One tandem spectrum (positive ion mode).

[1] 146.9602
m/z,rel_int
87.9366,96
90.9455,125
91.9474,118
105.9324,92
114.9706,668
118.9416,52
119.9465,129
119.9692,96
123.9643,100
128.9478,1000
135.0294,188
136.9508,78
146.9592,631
Likely inorganic or metal-containing ion. Confidence 0.80. RT = 624 s

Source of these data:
Organism or sample type: Homo sapiens
Acquired on: maXis
Preparation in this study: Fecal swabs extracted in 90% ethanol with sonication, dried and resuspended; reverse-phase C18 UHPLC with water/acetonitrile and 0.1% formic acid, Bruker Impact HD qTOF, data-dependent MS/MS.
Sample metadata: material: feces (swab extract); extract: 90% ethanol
Dataset: AMG 500 09202016
Accession: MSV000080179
